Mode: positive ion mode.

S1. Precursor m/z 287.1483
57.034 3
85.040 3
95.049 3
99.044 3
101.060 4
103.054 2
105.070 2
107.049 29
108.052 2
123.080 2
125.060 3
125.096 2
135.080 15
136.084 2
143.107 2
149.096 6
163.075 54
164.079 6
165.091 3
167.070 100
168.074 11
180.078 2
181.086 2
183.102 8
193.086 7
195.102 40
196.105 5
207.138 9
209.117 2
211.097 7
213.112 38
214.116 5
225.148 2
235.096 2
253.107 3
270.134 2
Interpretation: Likely formula C14H22O6 ([M+H]+, ion C14H23O6+). Confidence 0.86. Elutes at 1.8 min.
Annotated peaks: 213.112: C11H17O4+ (loss of C3H6O2) | 211.097: C11H15O4+ (loss of C3H8O2) | 207.138: C13H19O2+ (loss of CH4O4) | 195.102: C11H15O3+ (loss of C3H8O3) | 193.086: C11H13O3+ (loss of C3H10O3) | 183.102: C10H15O3+ | 167.070: C9H11O3+ | 149.096: C10H13O+ | 135.080: C9H11O+ | 107.049: C7H7O+ | 101.060: C5H9O2+
Chance of each structure for C14H22O6 [M+H]+: COc1cc(CCCO)cc(OC)c1OC(CO)CO: 14% | none of these: 86%

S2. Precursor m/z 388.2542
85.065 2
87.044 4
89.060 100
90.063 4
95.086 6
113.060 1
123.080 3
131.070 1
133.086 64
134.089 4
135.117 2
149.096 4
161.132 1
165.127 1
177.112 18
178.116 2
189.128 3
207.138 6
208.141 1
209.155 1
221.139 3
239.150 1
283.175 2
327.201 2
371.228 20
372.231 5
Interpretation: Likely Octaethylene glycol, OCCOCCOCCOCCOCCOCCOCCOCCO (C16H34O9, [M+NH4]+). Likely class: Organooxygen compounds. Confidence 0.89. Elutes at 1.8 min.
Annotated peaks: 371.228: C16H35O9+ (loss of NH3) | 207.138: C13H19O2+ | 177.112: C8H17O4+ (piece *CCOCCOCCOCCO) | 149.096: C10H13O+ | 133.086: C6H13O3+ (piece *CCOCCOCCO) | 95.086: C7H11+ | 89.060: C4H9O2+ (piece *CCOCCO)
Chance of each structure for C16H34O9 [M+NH4]+: Octaethylene glycol, OCCOCCOCCOCCOCCOCCOCCOCCO: 89% | none of these: 11%

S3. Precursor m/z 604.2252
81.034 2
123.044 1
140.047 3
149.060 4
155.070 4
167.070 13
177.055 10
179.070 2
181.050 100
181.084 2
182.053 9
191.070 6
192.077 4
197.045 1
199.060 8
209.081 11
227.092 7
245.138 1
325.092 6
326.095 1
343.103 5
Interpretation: Likely formula C26H34O15 ([M+NH4]+, ion C26H38NO15+). A better scan would help confirm this. Confidence 0.80. Elutes at 1.9 min.
Annotated peaks: 343.103: C15H19O9+ | 325.092: C15H17O8+ | 227.092: C11H15O5+ | 209.081: C11H13O4+ | 199.060: C9H11O5+ | 191.070: C11H11O3+ | 181.050: C9H9O4+ | 177.055: C10H9O3+ | 167.070: C9H11O3+ | 155.070: C8H11O3+
Chance of each structure for C26H34O15 [M+NH4]+: COc1cc(C(=O)OCC2OC(OC(CO)C(O)c3cc(OC)c(O)c(OC)c3)C(O)C(O)C2O)cc(OC)c1O: 24% | COc1cc(C(=O)OCC2OC(Oc3c(OC)cc(C(O)C(O)CO)cc3OC)C(O)C(O)C2O)cc(OC)c1O (in silico): 3% | none of these: 73%

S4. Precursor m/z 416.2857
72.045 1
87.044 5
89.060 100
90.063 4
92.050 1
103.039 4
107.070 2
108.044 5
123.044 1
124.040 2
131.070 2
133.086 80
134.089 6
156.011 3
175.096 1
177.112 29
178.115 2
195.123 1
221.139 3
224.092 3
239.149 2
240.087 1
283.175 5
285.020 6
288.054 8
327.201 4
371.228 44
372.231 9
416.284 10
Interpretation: Likely formula C18H38O9 ([M+NH4]+, ion C18H42NO9+). Likely class: Organooxygen compounds. Confidence 0.84. Elutes at 1.8 min.
Annotated peaks: 416.284: C18H42NO9+ precursor | 371.228: C16H35O9+ (loss of C2H7N) | 327.201: C14H31O8+ (loss of C4H11NO) | 283.175: C12H27O7+ | 177.112: C8H17O4+ | 133.086: C6H13O3+ | 89.060: C4H9O2+ | 87.044: C4H7O2+
Chance of each structure for C18H38O9 [M+NH4]+: 3,6,9,12,15,18,21,24-octaoxahexacosan-1-ol, CCOCCOCCOCCOCCOCCOCCOCCOCCO: 41% | none of these: 59%

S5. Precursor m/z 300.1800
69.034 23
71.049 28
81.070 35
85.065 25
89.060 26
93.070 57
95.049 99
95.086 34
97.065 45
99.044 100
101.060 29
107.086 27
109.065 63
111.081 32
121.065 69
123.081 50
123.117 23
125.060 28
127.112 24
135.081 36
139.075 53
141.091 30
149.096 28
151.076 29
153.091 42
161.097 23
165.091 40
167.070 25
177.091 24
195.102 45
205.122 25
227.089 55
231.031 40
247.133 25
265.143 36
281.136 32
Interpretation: Tentative composition C15H26NO5+. Confidence 0.56. Elutes at 1.9 min.
Annotated peaks: 265.143: C15H21O4+ (loss of H2O + NH3) | 247.133: C15H19O3+ (loss of 2 H2O + NH3) | 205.122: C13H17O2+ (loss of C2H9NO3) | 195.102: C11H15O3+ | 167.070: C9H11O3+ | 165.091: C10H13O2+ | 161.097: C11H13O+ | 153.091: C9H13O2+ | 151.076: C9H11O2+ | 149.096: C10H13O+ | 141.091: C8H13O2+ | 139.075: C8H11O2+ | 135.081: C9H11O+ | 127.112: C8H15O+ | 125.060: C7H9O2+ | 123.117: C9H15+ | 123.081: C8H11O+ | 121.065: C8H9O+ | 111.081: C7H11O+ | 109.065: C7H9O+ | 107.086: C8H11+ | 101.060: C5H9O2+ | 99.044: C5H7O2+ | 97.065: C6H9O+ | 95.086: C7H11+ | 95.049: C6H7O+ | 93.070: C7H9+ | 89.060: C4H9O2+ | 85.065: C5H9O+ | 81.070: C6H9+ | 71.049: C4H7O+ | 69.034: C4H5O+

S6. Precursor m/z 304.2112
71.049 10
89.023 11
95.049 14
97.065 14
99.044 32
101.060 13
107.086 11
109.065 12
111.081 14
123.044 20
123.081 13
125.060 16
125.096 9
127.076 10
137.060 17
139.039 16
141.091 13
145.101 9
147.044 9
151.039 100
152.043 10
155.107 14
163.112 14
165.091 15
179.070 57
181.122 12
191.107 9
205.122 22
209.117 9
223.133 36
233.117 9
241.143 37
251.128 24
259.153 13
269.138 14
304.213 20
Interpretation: Neutral losses: C2H7N to 259.153. Low-mass fragments fit 145.101 C11H13+, 107.086 C8H11+, 89.023 C3H5O3+. Elutes at 1.8 min.

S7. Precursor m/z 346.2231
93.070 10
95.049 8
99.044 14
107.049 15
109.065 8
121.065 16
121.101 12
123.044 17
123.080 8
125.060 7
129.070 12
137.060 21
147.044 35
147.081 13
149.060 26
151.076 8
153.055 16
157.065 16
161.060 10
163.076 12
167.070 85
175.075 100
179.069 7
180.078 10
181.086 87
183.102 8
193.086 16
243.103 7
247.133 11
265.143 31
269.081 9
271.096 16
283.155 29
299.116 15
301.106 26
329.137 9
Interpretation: Probably not a sample metabolite as such: calcium adduct ion, CaC12H35N4O3Na+. Confidence 0.60. Elutes at 1.9 min.

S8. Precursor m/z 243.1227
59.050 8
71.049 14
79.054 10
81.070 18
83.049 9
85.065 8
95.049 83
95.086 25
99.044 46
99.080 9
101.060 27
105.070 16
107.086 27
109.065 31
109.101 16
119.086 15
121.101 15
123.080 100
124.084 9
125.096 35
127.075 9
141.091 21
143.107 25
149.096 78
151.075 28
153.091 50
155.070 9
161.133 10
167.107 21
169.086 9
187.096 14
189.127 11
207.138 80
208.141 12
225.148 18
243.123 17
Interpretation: Likely formula C12H18O5 ([M+H]+, ion C12H19O5+). Confidence 0.87. Elutes at 1.9 min.
Annotated peaks: 243.123: C12H19O5+ precursor | 187.096: C9H15O4+ (loss of C3H4O) | 169.086: C9H13O3+ (loss of C3H6O2) | 167.107: C10H15O2+ (loss of C2H4O3) | 155.070: C8H11O3+ (loss of C4H8O2) | 153.091: C9H13O2+ (loss of C3H6O3) | 151.075: C9H11O2+ (loss of C3H8O3) | 149.096: C10H13O+ (loss of C2H6O4) | 143.107: C8H15O2+ | 141.091: C8H13O2+ | 127.075: C7H11O2+ | 125.096: C8H13O+ | 123.080: C8H11O+ | 121.101: C9H13+ | 119.086: C9H11+ | 109.101: C8H13+ | 109.065: C7H9O+ | 107.086: C8H11+ | 105.070: C8H9+ | 101.060: C5H9O2+ | 99.080: C6H11O+ | 99.044: C5H7O2+ | 95.086: C7H11+ | 95.049: C6H7O+ | 85.065: C5H9O+ | 83.049: C5H7O+ | 81.070: C6H9+ | 79.054: C6H7+ | 71.049: C4H7O+ | 59.050: C3H7O+

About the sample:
Species: Homo sapiens
MS platform: Q Exactive
Material: oral cavity swab
Extract: ethanol-water (9:1)
Method: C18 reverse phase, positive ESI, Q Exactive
Time: day 6
Keywords: SEED, untargeted metabolomics, fecal
Accession: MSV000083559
